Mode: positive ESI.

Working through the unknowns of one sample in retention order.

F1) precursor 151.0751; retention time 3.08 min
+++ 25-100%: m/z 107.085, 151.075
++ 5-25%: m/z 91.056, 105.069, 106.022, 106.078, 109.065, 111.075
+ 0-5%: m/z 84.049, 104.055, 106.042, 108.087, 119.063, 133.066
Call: Likely formula C9H10O2 ([M+H]+, ion C9H11O2+). This scan alone may not settle the call.
Ranked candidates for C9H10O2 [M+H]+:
  3,4-Dimethylbenzoic acid, Cc1ccc(C(=O)O)cc1C 9%
  3,5-dimethylbenzoic acid, Cc1cc(C)cc(C(=O)O)c1 5%
  other 86%
Peak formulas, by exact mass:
  105.069 C8H9+ (CH2O2 lost)
  107.085 C8H11+ (CO2 lost)
  109.065 C7H9O+ (C2H2O lost)
  151.075 C9H11O2+ (precursor)

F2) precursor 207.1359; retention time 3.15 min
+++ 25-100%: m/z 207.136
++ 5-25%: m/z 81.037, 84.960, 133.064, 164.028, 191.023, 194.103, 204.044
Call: The ion is C11H20NaO2+. This ion alone may not settle the call.

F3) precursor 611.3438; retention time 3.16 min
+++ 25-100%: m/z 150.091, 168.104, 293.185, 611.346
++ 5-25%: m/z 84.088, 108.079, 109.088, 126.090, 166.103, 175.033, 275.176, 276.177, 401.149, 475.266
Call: Likely formula C33H46N4O7 ([M+H]+, ion C33H47N4O7+). Class: Tetrapyrroles and derivatives. This scan alone may not settle the call.
Peak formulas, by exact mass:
  150.091 C9H12NO+
  275.176 C16H23N2O2+
  293.185 C16H25N2O3+
  401.149 C21H23NO7+•
  475.266 C27H39O7+
  611.346 C33H47N4O7+ (precursor)

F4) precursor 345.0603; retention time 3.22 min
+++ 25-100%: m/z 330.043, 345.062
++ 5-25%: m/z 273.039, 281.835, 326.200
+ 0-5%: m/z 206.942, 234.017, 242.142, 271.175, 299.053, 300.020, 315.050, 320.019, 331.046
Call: Ion formula probably C17H13O8+.

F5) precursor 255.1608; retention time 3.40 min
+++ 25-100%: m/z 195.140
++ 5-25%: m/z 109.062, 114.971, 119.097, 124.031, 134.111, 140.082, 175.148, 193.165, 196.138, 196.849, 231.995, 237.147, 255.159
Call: Ion formula probably C14H23O4+. This scan alone may not settle the call. Much of the strong signal is not assigned to this ion.

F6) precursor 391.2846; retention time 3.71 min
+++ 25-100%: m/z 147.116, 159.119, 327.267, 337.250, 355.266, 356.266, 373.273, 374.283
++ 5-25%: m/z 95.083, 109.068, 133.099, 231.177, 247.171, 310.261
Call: The ion is C24H39O4+.

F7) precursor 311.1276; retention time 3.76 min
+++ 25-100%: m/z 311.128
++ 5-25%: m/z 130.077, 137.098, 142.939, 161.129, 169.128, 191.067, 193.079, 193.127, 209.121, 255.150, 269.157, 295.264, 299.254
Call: Ion formula probably C19H19O4+. This spectrum alone may not be enough to confirm it.

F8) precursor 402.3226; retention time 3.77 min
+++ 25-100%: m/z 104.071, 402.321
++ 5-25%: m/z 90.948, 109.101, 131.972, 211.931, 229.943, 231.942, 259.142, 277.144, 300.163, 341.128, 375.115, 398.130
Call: Ion formula probably C22H44NO5+.
Peak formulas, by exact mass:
  104.071 C4H10NO2+
  109.101 C8H13+
  402.321 C22H44NO5+ (precursor)

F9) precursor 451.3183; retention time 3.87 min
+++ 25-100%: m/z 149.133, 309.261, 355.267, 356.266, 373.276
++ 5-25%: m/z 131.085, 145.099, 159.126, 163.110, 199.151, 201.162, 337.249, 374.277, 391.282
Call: Small ions: 149.133 C11H17+, 131.085 C10H11+.

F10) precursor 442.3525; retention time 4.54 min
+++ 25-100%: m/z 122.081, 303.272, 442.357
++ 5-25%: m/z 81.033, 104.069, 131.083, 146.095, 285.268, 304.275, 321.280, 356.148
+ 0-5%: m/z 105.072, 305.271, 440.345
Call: Small ions: 122.081 C4H12NO3+.

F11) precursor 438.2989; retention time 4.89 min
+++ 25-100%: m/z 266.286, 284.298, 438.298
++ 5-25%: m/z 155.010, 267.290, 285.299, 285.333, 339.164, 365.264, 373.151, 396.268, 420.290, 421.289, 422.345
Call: The ion is C21H45NO6P+.

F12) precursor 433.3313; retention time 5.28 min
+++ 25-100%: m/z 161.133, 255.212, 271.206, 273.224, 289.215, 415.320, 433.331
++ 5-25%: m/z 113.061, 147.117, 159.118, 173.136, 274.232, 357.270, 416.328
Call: The ion is C27H45O4+.
Ranked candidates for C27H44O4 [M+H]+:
  CC1COC(C2(O)OC3CC4C5CCC6CC(O)CCC6(C)C5CCC4(C)C3C2C)C1 14%
  CC1COC2(OC3CC4C5CCC6CC(O)CCC6(C)C5CCC4(C)C3C2C)C1CO 9%
  CC1COC2(OC3CC4C5CCC6CC(O)CCC6(C)C5CCC4(C)C3C2C)C(O)C1 7%
  Barbourgenin, CC1C2C(CC3C4CCC5CC(O)CCC5(C)C4CCC32C)OC12CCC(CO)CO2 5%
  CC1C2C(CC3C4CCC5CC(O)CCC5(C)C4C(O)CC32C)OC12CCC(C)(C)O2 3%
  other 62%
Peak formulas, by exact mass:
  147.117 C11H15+
  159.118 C12H15+
  161.133 C12H17+
  255.212 C19H27+
  271.206 C19H27O+
  289.215 C19H29O2+
  415.320 C27H43O3+ (H2O lost)
  416.328 C27H44O3+•
  433.331 C27H45O4+ (precursor)

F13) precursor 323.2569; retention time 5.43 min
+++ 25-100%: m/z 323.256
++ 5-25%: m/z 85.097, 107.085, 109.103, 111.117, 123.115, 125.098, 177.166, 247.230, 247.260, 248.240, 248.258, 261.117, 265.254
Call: The ion is C20H35O3+. This scan alone may not settle the call.

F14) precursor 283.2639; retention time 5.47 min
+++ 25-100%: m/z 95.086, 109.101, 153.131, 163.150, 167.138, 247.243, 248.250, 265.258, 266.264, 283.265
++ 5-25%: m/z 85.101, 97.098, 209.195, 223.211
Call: The ion is C18H35O2+. Much of the strong signal is not assigned to this ion.

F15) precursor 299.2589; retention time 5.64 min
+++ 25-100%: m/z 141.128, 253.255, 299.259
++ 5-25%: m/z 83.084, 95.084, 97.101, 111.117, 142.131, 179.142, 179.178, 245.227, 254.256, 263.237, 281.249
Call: Likely formula C18H34O3 ([M+H]+, ion C18H35O3+).
Ranked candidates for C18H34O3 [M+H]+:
  10-Oxooctadecanoic acid, CCCCCCCCC(=O)CCCCCCCCC(=O)O 26%
  FA 18:1+1O, CCCCCCCCC1OC1CCCCCCCC(=O)O 5%
  other 69%
Peak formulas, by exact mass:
  83.084 C6H11+
  95.084 C7H11+
  97.101 C7H13+
  111.117 C8H15+
  141.128 C9H17O+
  179.178 C13H23+
  245.227 C18H29+ (3 H2O lost)
  263.237 C18H31O+ (2 H2O lost)
  281.249 C18H33O2+ (H2O lost)
  299.259 C18H35O3+ (precursor)

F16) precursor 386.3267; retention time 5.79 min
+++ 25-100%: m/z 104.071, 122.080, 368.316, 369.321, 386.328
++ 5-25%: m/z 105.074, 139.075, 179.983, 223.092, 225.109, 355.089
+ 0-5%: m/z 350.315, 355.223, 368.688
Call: Ion formula probably C22H44NO4+. This scan alone may not settle the call.
Peak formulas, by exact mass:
  104.071 C4H10NO2+
  122.080 C4H12NO3+
  139.075 C8H11O2+
  368.316 C22H42NO3+ (H2O lost)
  386.328 C22H44NO4+ (precursor)

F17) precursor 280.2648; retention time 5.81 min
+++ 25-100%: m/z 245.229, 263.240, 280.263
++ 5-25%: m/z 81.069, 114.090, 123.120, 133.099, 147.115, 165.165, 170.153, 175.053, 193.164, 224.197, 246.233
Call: Ion formula probably C18H34NO+.

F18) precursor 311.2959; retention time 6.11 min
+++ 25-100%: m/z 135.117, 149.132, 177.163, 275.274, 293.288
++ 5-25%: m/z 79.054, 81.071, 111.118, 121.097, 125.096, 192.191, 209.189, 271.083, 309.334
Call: Ion formula probably C20H39O2+.

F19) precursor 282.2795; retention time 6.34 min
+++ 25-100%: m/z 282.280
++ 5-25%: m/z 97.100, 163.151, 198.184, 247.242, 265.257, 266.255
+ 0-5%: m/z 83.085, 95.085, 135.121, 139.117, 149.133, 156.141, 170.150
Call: The ion is C18H36NO+.

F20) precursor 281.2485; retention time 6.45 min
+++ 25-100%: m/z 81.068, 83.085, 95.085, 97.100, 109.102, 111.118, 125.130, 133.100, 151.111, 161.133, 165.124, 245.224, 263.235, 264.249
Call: The ion is C18H33O2+. This scan alone may not settle the call.

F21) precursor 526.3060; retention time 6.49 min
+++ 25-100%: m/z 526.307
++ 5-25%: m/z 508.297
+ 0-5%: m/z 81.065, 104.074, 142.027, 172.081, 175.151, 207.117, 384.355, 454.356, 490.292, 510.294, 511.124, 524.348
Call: Precursor loses H2O to 508.297.

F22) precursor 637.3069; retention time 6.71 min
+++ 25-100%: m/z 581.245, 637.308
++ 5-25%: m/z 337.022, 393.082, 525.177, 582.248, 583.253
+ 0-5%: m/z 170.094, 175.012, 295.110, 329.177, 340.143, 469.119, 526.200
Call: Likely formula C33H50O8P2 ([M+H]+, ion C33H51O8P2+). This scan alone may not settle the call.
Ranked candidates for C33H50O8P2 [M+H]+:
  CC(C)(C)c1ccc(OP2(=O)OCC3(CO2)COP(=O)(Oc2ccc(C(C)(C)C)cc2C(C)(C)C)OC3)c(C(C)(C)C)c1 35%
  other 65%
Peak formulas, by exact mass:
  337.022 C11H15O8P2+
  525.177 C25H35O8P2+
  581.245 C29H43O8P2+ (C4H8 lost)
  637.308 C33H51O8P2+ (precursor)

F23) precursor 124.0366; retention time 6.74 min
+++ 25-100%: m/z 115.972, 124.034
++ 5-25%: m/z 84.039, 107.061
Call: Ion formula probably C4H7NNaO2+. This scan alone may not settle the call.

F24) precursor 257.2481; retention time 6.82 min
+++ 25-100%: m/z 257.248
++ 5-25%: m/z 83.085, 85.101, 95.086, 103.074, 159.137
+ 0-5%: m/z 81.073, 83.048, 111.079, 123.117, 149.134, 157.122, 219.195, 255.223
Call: The ion is C16H33O2+.

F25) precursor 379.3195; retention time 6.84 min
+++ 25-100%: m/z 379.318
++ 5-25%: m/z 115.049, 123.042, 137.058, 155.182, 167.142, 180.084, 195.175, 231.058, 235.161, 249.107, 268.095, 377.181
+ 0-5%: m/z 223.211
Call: The ion is C22H44NaO3+. This ion alone may not settle the call.

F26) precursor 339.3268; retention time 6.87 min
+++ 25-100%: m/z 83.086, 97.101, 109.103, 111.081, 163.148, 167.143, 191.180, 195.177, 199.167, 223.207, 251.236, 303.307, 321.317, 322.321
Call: The ion is C22H43O2+. This scan alone may not settle the call.

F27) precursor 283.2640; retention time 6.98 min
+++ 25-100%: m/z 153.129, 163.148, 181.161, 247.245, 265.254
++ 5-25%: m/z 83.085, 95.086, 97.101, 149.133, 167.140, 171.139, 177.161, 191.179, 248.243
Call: Probably FA 18:1, C18H34O2, as [M+H]+.

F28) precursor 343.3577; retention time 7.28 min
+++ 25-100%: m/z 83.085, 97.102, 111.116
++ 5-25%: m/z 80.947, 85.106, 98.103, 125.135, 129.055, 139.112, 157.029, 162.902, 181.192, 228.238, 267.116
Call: Likely formula C22H46O2 ([M+H]+, ion C22H47O2+). Class: Fatty Acyls. This scan alone may not settle the call.
Peak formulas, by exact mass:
  83.085 C6H11+
  97.102 C7H13+
  111.116 C8H15+

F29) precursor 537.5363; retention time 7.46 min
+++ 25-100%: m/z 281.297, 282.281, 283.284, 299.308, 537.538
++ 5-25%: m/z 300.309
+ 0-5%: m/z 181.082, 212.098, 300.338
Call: The ion is C34H69N2O2+. This scan alone may not settle the call.
